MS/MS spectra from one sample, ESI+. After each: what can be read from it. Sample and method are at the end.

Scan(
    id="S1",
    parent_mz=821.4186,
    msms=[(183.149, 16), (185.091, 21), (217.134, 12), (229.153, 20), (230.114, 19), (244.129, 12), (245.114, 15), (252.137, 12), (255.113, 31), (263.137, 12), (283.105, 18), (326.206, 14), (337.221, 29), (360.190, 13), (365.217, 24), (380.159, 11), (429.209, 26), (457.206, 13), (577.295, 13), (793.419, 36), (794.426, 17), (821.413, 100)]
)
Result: C41H57N8O10+; most likely C41H56N8O10 as [M+H]+. No structure assigned. Observed at 265 s.
Assigned peaks: 183.149: C10H19N2O+ | 217.134: C13H17N2O+ | 821.413: precursor

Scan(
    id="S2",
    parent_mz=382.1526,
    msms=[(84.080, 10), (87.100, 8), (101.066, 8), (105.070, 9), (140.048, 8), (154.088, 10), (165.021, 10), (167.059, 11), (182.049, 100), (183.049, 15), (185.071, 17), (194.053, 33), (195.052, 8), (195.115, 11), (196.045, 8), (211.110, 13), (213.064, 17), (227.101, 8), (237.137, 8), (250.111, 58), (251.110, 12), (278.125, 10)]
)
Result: Likely CSc1nc(NCC=C(C)C)c2ncn(C3OC(CO)C(O)C3O)c2n1 (C16H23N5O4S, [M+H]+). Observed at 278 s.
Assigned peaks: 84.080: C5H10N+ from *NCC=C(C)C | 105.070: C8H9+ | 154.088: C8H12NO2+ | 165.021: C5H9O4S+ | 183.049: C9H11O2S+ | 195.052: C7H7N4O3+ | 227.101: C10H15N2O4+ | 278.125: C12H16N5O3+
Possible structures for C16H23N5O4S [M+H]+ (probability): CSc1nc(NCC=C(C)C)c2ncn(C3OC(CO)C(O)C3O)c2n1 0.71 | not listed 0.29

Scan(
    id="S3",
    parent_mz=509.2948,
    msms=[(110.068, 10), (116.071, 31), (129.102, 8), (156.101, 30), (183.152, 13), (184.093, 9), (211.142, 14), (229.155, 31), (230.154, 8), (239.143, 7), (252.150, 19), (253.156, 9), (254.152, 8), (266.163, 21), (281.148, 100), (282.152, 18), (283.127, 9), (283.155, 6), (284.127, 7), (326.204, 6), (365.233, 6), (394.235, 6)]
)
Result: C25H41N4O7+; most likely C25H40N4O7 as [M+H]+. No structure assigned. A better scan would help confirm this. Observed at 277 s.
Assigned peaks: 116.071: C5H10NO2+ | 129.102: C6H13N2O+ | 156.101: C8H14NO2+ | 184.093: C4H14N3O5+ | 211.142: C6H19N4O4+ | 229.155: C11H21N2O3+ | 230.154: C15H20NO+ | 239.143: C17H19O+ | 252.150: C16H18N3+ | 284.127: C12H18N3O5+ | 394.235: C20H32N3O5+

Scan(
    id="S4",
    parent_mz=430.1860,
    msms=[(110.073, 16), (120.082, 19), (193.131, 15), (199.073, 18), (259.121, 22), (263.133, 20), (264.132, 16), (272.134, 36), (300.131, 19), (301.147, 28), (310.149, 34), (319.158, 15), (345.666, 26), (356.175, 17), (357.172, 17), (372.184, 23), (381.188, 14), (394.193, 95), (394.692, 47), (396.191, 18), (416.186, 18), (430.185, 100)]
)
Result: Neutral losses: C5H7NO3 to 301.147. Observed at 272 s.

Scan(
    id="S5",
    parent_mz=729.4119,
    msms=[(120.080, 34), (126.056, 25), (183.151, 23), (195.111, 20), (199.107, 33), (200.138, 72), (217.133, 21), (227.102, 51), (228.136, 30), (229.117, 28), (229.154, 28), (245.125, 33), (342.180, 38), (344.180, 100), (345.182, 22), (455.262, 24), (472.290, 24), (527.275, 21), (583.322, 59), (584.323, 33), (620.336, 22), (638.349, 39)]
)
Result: Neutral losses: C3H9NO2 to 638.349. Observed at 275 s.

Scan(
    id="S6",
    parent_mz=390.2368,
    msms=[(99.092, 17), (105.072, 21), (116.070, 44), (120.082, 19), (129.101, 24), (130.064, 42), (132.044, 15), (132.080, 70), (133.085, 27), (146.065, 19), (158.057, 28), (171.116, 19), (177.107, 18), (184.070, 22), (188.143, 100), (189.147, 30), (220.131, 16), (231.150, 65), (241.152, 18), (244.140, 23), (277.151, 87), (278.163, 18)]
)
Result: Tentative composition C21H32N3O4+. A better scan would help confirm this. Observed at 270 s.
Assigned peaks: 99.092: C5H11N2+ | 105.072: C8H9+ | 116.070: C5H10NO2+ | 120.082: C8H10N+ | 129.101: C6H13N2O+ | 130.064: C9H8N+ | 132.044: C8H6NO+ | 132.080: C9H10N+ | 171.116: C13H15+ | 184.070: C7H10N3O3+ | 188.143: C13H18N+ | 231.150: C14H19N2O+ | 241.152: C12H21N2O3+

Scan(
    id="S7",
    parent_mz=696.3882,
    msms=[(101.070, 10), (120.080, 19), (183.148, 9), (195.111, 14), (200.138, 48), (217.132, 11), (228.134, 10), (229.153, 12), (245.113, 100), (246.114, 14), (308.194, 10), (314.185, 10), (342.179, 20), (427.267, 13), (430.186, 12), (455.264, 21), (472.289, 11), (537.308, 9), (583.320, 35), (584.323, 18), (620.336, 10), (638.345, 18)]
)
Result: Small ions: 101.070 C4H9N2O+. Observed at 266 s.

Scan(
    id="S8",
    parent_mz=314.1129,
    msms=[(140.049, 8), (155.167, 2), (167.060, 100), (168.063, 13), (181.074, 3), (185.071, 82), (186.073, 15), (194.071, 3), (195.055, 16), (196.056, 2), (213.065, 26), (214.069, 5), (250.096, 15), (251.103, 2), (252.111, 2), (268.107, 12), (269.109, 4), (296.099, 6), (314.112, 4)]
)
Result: [M+H]+ of C16H15N3O4; best candidate, uncertain: CC(O)C(NC(=O)c1cc2c(cn1)[nH]c1ccccc12)C(=O)O. Observed at 277 s.
Assigned peaks: 140.049: C10H6N+ | 167.060: C11H7N2+ | 185.071: C11H9N2O+ | 195.055: C12H7N2O+ | 213.065: C12H9N2O2+ | 250.096: C15H12N3O+ | 268.107: C15H14N3O2+
Possible structures for C16H15N3O4 [M+H]+ (probability): CC(O)C(NC(=O)c1cc2c(cn1)[nH]c1ccccc12)C(=O)O 0.61 | CC(O)C(NC(=O)c1nccc2c1[nH]c1ccccc12)C(=O)O (in silico) 0.04 | not listed 0.35

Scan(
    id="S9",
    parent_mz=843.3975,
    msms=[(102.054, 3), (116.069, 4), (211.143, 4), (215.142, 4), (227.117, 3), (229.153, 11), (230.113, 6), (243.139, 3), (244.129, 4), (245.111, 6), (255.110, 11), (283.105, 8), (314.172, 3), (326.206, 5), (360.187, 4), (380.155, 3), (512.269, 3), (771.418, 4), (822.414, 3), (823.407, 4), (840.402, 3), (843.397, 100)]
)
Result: C41H56N8NaO10+; most likely C41H56N8O10 as [M+Na]+. No structure assigned. Another ion of the same compound would help confirm this. Observed at 265 s.

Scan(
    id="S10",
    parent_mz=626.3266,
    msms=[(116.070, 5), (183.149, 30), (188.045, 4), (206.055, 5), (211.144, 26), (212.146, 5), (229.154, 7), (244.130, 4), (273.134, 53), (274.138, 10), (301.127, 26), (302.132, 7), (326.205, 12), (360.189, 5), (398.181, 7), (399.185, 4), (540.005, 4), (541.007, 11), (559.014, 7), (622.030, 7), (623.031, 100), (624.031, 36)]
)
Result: C31H44N7O7+; most likely C31H43N7O7 as [M+H]+. No structure assigned. Much of the strong signal is not assigned to this ion. Observed at 280 s.

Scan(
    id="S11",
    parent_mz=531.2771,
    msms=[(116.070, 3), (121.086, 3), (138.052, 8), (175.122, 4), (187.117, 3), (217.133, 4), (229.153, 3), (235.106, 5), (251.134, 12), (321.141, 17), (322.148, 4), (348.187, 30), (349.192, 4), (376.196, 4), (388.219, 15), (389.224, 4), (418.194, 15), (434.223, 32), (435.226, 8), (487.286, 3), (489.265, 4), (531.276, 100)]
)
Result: C25H40N4NaO7+; most likely C25H40N4O7 as [M+Na]+. No structure assigned. A better scan would help confirm this. Observed at 277 s.
Assigned peaks: 116.070: C5H10NO2+ | 121.086: C5H13O3+ | 187.117: C5H16N4NaO2+ | 434.223: C20H33N3NaO6+ | 487.286: C24H40N4NaO5+ | 489.265: C23H38N4NaO6+ | 531.276: precursor

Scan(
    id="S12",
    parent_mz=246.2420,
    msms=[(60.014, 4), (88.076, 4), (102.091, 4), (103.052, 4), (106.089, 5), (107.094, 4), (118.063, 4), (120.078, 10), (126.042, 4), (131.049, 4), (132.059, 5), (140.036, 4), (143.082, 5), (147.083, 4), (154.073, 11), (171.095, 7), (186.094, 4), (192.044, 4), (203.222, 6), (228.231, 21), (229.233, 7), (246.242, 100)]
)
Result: Tentative composition C14H32NO2+. Observed at 277 s.

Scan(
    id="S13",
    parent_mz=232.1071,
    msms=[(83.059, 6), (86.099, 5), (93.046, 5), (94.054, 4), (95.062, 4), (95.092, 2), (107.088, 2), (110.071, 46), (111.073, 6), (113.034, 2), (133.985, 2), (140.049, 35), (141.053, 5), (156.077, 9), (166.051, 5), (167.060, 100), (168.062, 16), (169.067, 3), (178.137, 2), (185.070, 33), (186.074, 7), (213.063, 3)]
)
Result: Ranked ion formulas (unconfirmed): C12H14N3O2+ (score 0.71, explains 72%). The first would be C12H13N3O2 as [M+H]+. Under C12H14N3O2+: fragments: 185.070 C11H9N2O+, 167.060 C11H7N2+, 156.077 C6H10N3O2+, 140.049 C10H6N+, 110.071 C5H8N3+, 93.046 C5H5N2+, 83.059 C4H7N2+. Observed at 278 s.

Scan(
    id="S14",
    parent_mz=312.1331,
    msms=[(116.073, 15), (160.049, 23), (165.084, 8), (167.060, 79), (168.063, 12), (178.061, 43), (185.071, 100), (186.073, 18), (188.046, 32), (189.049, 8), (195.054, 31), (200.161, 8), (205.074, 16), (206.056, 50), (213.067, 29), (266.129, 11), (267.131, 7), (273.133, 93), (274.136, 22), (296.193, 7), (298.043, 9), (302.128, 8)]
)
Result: [M+H]+ of C17H17N3O3; best candidate, uncertain: CC(C)C(NC(=O)c1cc2c(cn1)[nH]c1ccccc12)C(=O)O. Observed at 280 s.
Assigned peaks: 116.073: C5H10NO2+ | 160.049: C8H6N3O+ | 167.060: C11H7N2+ | 178.061: C8H8N3O2+ | 185.071: C11H9N2O+ | 188.046: C9H6N3O2+ | 195.054: C12H7N2O+ | 206.056: C9H8N3O3+ | 213.067: C12H9N2O2+ | 266.129: C16H16N3O+
Possible structures for C17H17N3O3 [M+H]+ (probability): CC(C)C(NC(=O)c1cc2c(cn1)[nH]c1ccccc12)C(=O)O 0.69 | not listed 0.31

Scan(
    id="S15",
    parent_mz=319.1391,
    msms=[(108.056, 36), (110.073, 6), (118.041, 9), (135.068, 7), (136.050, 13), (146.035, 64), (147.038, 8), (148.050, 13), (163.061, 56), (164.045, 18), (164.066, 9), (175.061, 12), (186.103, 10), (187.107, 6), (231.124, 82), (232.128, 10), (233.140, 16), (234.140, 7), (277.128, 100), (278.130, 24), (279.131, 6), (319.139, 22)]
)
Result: C15H19N4O4+; most likely C15H18N4O4 as [M+H]+. No structure assigned. Observed at 263 s.
Assigned peaks: 108.056: C5H6N3+ | 136.050: C6H6N3O+ | 146.035: C7H4N3O+ | 148.050: C7H6N3O+ | 163.061: C7H7N4O+ | 164.045: C7H6N3O2+ | 175.061: C8H7N4O+ | 186.103: C11H12N3+ | 187.107: C8H15N2O3+ | 231.124: C12H15N4O+ | 233.140: C12H17N4O+ | 277.128: C13H17N4O3+ | 319.139: precursor

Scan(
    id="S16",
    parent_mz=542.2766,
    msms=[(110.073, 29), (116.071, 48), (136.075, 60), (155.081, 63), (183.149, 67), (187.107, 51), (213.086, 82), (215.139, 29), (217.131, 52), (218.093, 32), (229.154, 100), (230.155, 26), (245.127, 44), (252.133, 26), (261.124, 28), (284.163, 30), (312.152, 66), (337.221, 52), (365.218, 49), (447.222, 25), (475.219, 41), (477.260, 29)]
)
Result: Small ions: 116.071 C5H10NO2+. Observed at 280 s.

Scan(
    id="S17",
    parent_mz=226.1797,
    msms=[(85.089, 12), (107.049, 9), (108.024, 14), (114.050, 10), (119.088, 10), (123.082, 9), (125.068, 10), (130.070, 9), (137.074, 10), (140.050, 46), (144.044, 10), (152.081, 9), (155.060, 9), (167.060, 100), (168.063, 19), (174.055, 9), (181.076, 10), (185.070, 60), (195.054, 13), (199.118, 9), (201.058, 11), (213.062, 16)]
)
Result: Tentative composition C13H24NO2+. Much of the strong signal is not assigned to this ion. Observed at 282 s.

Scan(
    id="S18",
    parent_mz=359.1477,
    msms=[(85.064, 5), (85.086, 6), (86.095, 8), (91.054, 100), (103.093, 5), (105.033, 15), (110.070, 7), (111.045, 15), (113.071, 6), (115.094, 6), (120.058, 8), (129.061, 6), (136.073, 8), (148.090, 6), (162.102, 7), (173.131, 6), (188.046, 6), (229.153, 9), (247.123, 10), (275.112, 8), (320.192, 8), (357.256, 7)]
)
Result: Tentative composition C20H23O6+. Observed at 285 s.
Assigned peaks: 85.064: C5H9O+ | 91.054: C7H7+ | 105.033: C7H5O+ | 111.045: C6H7O2+ | 173.131: C13H17+
Possible structures for C20H22O6 [M+H]+ (probability): OCC(O)C1OC(c2ccccc2)OC2COC(c3ccccc3)OC21 0.19 | OCC1OC(c2ccccc2)OC2C(CO)OC(c3ccccc3)OC12 0.07 | not listed 0.74

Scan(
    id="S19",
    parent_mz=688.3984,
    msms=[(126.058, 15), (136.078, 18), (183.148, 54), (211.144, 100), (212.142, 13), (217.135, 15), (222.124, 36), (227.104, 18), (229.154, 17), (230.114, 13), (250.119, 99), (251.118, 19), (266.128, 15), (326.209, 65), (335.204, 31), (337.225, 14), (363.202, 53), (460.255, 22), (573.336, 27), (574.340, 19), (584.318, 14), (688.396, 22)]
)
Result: Tentative composition C34H54N7O8+. Observed at 281 s.
Assigned peaks: 136.078: C8H10NO+ | 183.148: C10H19N2O+ | 211.144: C11H19N2O2+ | 217.135: C13H17N2O+ | 222.124: C11H16N3O2+ | 229.154: C11H21N2O3+ | 250.119: C12H16N3O3+ | 251.118: C16H15N2O+ | 688.396: precursor

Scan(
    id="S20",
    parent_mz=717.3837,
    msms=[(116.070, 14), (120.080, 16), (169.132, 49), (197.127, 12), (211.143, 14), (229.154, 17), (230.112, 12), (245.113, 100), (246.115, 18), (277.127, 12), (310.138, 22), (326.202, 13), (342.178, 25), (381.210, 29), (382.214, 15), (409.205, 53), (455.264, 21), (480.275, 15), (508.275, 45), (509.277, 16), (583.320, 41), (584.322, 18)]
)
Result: Small ions: 116.070 C5H10NO2+. Observed at 264 s.

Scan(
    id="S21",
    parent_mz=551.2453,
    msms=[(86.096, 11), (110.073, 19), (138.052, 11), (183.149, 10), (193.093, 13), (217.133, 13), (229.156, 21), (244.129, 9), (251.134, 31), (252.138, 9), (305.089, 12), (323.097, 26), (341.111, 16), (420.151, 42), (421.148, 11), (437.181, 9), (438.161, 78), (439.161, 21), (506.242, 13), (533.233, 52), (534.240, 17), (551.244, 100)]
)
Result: C27H36N4NaO7+; most likely C27H36N4O7 as [M+Na]+. No structure assigned. A better scan would help confirm this. Observed at 266 s.
Assigned peaks: 86.096: C5H12N+ | 183.149: C10H19N2O+ | 420.151: C21H23N3NaO5+ | 533.233: C27H34N4NaO6+ | 551.244: precursor

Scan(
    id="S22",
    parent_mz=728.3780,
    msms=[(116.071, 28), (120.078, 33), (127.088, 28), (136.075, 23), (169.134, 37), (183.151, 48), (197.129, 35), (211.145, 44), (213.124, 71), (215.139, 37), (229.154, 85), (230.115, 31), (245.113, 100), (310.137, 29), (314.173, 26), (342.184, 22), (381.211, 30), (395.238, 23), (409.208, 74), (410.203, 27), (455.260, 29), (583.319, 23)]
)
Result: Small ions: 127.088 C6H11N2O+, 116.071 C5H10NO2+. Observed at 263 s.

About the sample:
Source given for the study: environmental samples
Instrument: maXis
Preparation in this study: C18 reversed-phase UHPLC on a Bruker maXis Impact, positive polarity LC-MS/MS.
Material: bacterial isolate
Setting: cave
Title: Cave Bacteria Metabolic Profiling
MassIVE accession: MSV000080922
